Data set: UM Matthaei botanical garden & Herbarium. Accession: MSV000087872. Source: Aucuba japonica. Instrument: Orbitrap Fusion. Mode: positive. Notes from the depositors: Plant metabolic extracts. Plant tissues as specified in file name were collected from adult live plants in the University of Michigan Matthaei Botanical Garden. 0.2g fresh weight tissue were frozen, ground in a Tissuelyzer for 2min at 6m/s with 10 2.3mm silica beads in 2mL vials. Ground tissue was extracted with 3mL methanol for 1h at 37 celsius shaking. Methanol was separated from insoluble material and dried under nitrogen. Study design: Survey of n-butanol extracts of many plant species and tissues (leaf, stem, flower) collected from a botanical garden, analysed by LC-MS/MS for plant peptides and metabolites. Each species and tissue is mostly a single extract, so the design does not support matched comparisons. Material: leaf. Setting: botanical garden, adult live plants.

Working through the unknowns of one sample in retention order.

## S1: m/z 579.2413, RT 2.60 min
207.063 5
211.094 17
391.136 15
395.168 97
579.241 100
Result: Ion C27H40NaO12+, likely [M+Na]+ of C27H40O12; structure open.
Assigned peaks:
- m/z 207.063 C9H12NaO4+
- m/z 211.094 C9H16NaO4+
- m/z 391.136 C18H24NaO8+
- m/z 395.168 C18H28NaO8+
- m/z 579.241 C27H40NaO12+ (precursor)

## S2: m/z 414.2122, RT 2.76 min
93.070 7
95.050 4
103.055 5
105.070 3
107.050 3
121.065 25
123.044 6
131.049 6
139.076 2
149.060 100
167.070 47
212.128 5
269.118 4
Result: Best ion formula, uncertain: C20H32NO8+.
Assigned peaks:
- m/z 93.070 C7H9+
- m/z 103.055 C8H7+
- m/z 121.065 C8H9O+
- m/z 123.044 C7H7O2+
- m/z 131.049 C9H7O+
- m/z 149.060 C9H9O2+
- m/z 167.070 C9H11O3+
- m/z 212.128 C11H18NO3+
- m/z 269.118 C17H17O3+

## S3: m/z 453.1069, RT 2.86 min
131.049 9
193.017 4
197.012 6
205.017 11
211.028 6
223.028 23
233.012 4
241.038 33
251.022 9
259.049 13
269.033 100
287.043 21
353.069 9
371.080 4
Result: Formula candidates: C17H25O12S+ 0.89. Under C17H25O12S+: fragments: 371.080 C16H19O8S+, 353.069 C16H17O7S+, 287.043 C8H15O9S+, 269.033 C8H13O8S+, 259.049 C7H15O8S+, 251.022 C8H11O7S+, 241.038 C7H13O7S+, 233.012 C8H9O6S+, 223.028 C7H11O6S+, 211.028 C6H11O6S+, 205.017 C7H9O5S+, 197.012 C5H9O6S+, 193.017 C6H9O5S+, 131.049 C9H7O+.

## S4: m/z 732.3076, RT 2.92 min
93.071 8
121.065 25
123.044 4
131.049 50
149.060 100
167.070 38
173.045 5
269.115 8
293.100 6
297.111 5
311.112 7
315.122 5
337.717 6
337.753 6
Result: Ion C33H50NO17+, likely [M+NH4]+ of C33H46O17; structure open. Likely class: Prenol lipids.
Assigned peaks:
- m/z 93.071 C7H9+
- m/z 121.065 C8H9O+
- m/z 123.044 C7H7O2+
- m/z 131.049 C9H7O+
- m/z 149.060 C9H9O2+
- m/z 167.070 C9H11O3+
- m/z 173.045 C7H9O5+
- m/z 297.111 C18H17O4+
- m/z 311.112 C15H19O7+
- m/z 315.122 C18H19O5+

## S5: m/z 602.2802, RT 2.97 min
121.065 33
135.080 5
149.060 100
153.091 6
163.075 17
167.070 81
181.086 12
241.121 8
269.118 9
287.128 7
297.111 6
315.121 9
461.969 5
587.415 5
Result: Ion C28H44NO13+, likely [M+NH4]+ of C28H40O13; structure open. This ion alone may not settle the call.
Assigned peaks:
- m/z 121.065 C8H9O+
- m/z 135.080 C9H11O+
- m/z 149.060 C9H9O2+
- m/z 153.091 C9H13O2+
- m/z 163.075 C10H11O2+
- m/z 167.070 C9H11O3+
- m/z 181.086 C10H13O3+
- m/z 241.121 C16H17O2+
- m/z 269.118 C17H17O3+
- m/z 287.128 C17H19O4+

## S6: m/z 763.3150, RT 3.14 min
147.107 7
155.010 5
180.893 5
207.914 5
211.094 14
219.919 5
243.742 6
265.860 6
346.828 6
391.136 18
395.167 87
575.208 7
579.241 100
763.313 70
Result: Best ion formula, uncertain: C36H52NaO16+.
Assigned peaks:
- m/z 211.094 C9H16NaO4+
- m/z 391.136 C18H24NaO8+
- m/z 395.167 C18H28NaO8+
- m/z 575.208 C27H36NaO12+
- m/z 579.241 C27H40NaO12+
- m/z 763.313 C36H52NaO16+ (precursor)

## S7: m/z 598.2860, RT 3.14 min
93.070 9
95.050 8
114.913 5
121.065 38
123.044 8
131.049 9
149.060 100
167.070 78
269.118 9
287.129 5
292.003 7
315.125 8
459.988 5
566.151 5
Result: Best ion formula, uncertain: C29H44NO12+.
Assigned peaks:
- m/z 93.070 C7H9+
- m/z 95.050 C6H7O+
- m/z 121.065 C8H9O+
- m/z 123.044 C7H7O2+
- m/z 131.049 C9H7O+
- m/z 149.060 C9H9O2+
- m/z 167.070 C9H11O3+
- m/z 269.118 C17H17O3+
- m/z 287.129 C17H19O4+

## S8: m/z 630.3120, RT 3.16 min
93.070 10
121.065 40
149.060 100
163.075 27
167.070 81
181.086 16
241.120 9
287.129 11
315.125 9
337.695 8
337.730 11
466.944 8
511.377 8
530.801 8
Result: Small ions: 121.065 C8H9O+, 93.070 C7H9+.

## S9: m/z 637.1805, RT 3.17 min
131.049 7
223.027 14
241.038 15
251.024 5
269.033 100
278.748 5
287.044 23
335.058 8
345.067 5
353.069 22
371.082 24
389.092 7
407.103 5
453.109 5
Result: Formula candidates: C33H30N2NaO10+ 0.09.

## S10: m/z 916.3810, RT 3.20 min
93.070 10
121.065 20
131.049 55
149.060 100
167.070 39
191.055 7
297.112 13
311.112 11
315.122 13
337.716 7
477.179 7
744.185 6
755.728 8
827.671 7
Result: Small ions: 121.065 C8H9O+, 93.070 C7H9+.

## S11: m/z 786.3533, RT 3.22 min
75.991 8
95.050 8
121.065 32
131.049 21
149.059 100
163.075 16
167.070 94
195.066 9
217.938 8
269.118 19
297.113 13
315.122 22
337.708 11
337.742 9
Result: Small ions: 121.065 C8H9O+, 95.050 C6H7O+.

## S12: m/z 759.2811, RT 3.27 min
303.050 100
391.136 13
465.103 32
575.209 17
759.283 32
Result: Best ion formula, uncertain: C36H48NaO16+. This ion alone may not settle the call.
Assigned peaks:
- m/z 303.050 C15H11O7+
- m/z 391.136 C18H24NaO8+
- m/z 575.209 C27H36NaO12+
- m/z 759.283 C36H48NaO16+ (precursor)

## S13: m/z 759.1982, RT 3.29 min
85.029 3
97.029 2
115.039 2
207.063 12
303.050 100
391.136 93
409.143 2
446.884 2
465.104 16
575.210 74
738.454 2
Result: Ion C32H39O21+, likely [M+H]+ of C32H38O21; structure open.
Assigned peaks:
- m/z 303.050 C15H11O7+
- m/z 465.104 C21H21O12+
- m/z 575.210 C29H35O12+

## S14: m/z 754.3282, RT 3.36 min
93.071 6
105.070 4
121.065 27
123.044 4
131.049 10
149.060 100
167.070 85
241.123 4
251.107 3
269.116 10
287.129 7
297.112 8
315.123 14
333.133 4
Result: Ion C36H52NO16+, likely [M+NH4]+ of C36H48O16; structure open.
Assigned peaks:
- m/z 93.071 C7H9+
- m/z 121.065 C8H9O+
- m/z 131.049 C9H7O+
- m/z 149.060 C9H9O2+
- m/z 167.070 C9H11O3+
- m/z 269.116 C17H17O3+
- m/z 287.129 C17H19O4+
- m/z 297.112 C18H17O4+
- m/z 315.123 C18H19O5+
- m/z 333.133 C18H21O6+

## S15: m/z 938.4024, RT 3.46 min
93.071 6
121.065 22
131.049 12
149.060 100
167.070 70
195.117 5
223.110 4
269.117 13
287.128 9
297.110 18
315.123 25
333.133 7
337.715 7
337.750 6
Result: Small ions: 121.065 C8H9O+, 93.071 C7H9+.

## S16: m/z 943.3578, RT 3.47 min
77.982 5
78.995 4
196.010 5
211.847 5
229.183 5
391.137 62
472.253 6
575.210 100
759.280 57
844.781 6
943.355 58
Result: Best ion formula, uncertain: C42H59N2O22+. This ion alone may not settle the call.
Assigned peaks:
- m/z 196.010 C4H6NO8+
- m/z 391.137 C30H17N+•
- m/z 472.253 C23H38NO9+
- m/z 943.355 C42H59N2O22+ (precursor)

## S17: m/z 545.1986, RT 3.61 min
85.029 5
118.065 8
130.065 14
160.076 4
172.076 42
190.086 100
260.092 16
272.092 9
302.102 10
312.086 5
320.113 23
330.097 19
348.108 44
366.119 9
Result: Small ions: 130.065 C9H8N+, 118.065 C8H8N+, 85.029 C4H5O2+.

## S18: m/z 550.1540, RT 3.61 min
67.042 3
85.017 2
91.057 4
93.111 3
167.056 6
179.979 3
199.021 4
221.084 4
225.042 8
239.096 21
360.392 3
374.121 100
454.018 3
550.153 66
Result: Best ion formula, uncertain: C23H29NNaO13+. This ion alone may not settle the call.
Assigned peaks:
- m/z 374.121 C17H21NNaO7+
- m/z 550.153 C23H29NNaO13+ (precursor)

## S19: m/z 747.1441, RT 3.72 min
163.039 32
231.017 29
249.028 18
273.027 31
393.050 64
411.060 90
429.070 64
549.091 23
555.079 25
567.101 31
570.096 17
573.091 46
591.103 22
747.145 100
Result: Formula candidates: C22H39N2O22S2+ 0.36.

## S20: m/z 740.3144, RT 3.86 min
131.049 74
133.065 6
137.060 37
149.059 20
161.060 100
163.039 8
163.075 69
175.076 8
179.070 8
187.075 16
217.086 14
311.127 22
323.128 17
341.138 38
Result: Formula candidates: C35H50NO16+ 0.54. The first would be C35H46O16 as [M+NH4]+. Under C35H50NO16+: fragments: 341.138 C20H21O5+, 323.128 C20H19O4+, 311.127 C19H19O4+, 217.086 C13H13O3+, 187.075 C12H11O2+, 179.070 C10H11O3+, 175.076 C11H11O2+, 163.075 C10H11O2+, 163.039 C9H7O3+, 161.060 C10H9O2+, 149.059 C9H9O2+, 137.060 C8H9O2+, 133.065 C9H9O+, 131.049 C9H7O+.

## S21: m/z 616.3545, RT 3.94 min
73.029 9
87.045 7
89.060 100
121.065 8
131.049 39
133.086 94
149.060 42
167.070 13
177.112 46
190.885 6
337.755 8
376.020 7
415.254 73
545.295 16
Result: Formula candidates: C27H54NO14+ 0.62. The first would be C27H50O14 as [M+NH4]+. Under C27H54NO14+: main product ions: 545.295 C27H45O11+, 415.254 C18H39O10+, 177.112 C8H17O4+, 167.070 C9H11O3+, 149.060 C9H9O2+, 133.086 C6H13O3+, 131.049 C9H7O+, 121.065 C8H9O+, 89.060 C4H9O2+, 87.045 C4H7O2+, 73.029 C3H5O2+.

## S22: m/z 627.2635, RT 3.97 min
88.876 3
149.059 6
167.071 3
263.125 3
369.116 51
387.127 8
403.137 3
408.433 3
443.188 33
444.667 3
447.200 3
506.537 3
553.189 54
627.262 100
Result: Formula candidates: C28H44NaO14+ 0.27.

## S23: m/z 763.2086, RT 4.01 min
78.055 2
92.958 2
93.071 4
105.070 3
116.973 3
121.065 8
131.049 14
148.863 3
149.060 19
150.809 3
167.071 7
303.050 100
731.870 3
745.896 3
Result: Ion formula C33H40NaO19+; adduct and structure open. This scan alone may not settle the call.
Assigned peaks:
- m/z 121.065 C8H9O+
- m/z 131.049 C9H7O+
- m/z 149.060 C9H9O2+
- m/z 167.071 C9H11O3+
- m/z 303.050 C15H11O7+

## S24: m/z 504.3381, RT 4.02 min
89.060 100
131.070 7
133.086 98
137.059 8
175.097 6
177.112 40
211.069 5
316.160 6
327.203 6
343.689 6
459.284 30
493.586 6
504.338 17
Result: [M+NH4]+ of C22H46O11; best candidate, uncertain: CCOCCOCCOCCOCCOCCOCCOCCOCCOCCOCCO. Likely class: Organooxygen compounds.
Assigned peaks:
- m/z 89.060 C4H9O2+
- m/z 131.070 C6H11O3+
- m/z 133.086 C6H13O3+
- m/z 137.059 C8H9O2+
- m/z 175.097 C8H15O4+
- m/z 177.112 C8H17O4+
- m/z 316.160 C11H26NO9+
- m/z 327.203 C14H31O8+
- m/z 504.338 C22H50NO11+ (precursor)
Candidates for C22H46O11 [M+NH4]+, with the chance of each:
- CCOCCOCCOCCOCCOCCOCCOCCOCCOCCOCCO 63%
- OCCOCCOCCOCCOCCCCOCCOCCOCCOCCOCCO 3%
- something else 34%

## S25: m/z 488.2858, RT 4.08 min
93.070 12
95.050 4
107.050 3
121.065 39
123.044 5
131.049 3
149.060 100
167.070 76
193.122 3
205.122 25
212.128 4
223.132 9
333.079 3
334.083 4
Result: Ion C24H42NO9+, likely [M+NH4]+ of C24H38O9; structure open.
Assigned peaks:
- m/z 93.070 C7H9+
- m/z 95.050 C6H7O+
- m/z 121.065 C8H9O+
- m/z 123.044 C7H7O2+
- m/z 149.060 C9H9O2+
- m/z 167.070 C9H11O3+
- m/z 205.122 C13H17O2+

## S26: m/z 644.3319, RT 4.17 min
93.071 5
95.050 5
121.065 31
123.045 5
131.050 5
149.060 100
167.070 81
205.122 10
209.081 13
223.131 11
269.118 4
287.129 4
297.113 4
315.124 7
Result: Best ion formula, uncertain: C31H50NO13+.
Assigned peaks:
- m/z 93.071 C7H9+
- m/z 95.050 C6H7O+
- m/z 121.065 C8H9O+
- m/z 123.045 C7H7O2+
- m/z 131.050 C9H7O+
- m/z 149.060 C9H9O2+
- m/z 167.070 C9H11O3+
- m/z 205.122 C13H17O2+
- m/z 209.081 C11H13O4+
- m/z 269.118 C17H17O3+
- m/z 287.129 C17H19O4+
- m/z 297.113 C18H17O4+
- m/z 315.124 C18H19O5+

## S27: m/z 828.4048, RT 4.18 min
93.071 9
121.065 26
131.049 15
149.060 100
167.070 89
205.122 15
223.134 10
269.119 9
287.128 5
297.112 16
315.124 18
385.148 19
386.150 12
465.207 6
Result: Small ions: 121.065 C8H9O+, 93.071 C7H9+.

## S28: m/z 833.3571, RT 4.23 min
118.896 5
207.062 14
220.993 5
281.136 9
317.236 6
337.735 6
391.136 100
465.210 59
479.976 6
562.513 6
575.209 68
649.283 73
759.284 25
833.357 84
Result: Best ion formula, uncertain: C40H58NaO17+.
Assigned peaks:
- m/z 207.062 C9H12NaO4+
- m/z 220.993 C6H5O9+
- m/z 281.136 C13H22NaO5+
- m/z 391.136 C18H24NaO8+
- m/z 465.210 C22H34NaO9+
- m/z 575.209 C27H36NaO12+
- m/z 649.283 C31H46NaO13+
- m/z 759.284 C36H48NaO16+ loss of C4H10O
- m/z 833.357 C40H58NaO17+ (precursor)

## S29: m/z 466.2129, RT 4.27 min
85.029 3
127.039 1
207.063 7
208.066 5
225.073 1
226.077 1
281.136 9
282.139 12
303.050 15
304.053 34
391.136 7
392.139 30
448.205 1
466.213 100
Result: Best ion formula, uncertain: C22H34NaO9+. The selected precursor is its M+1 isotope peak.
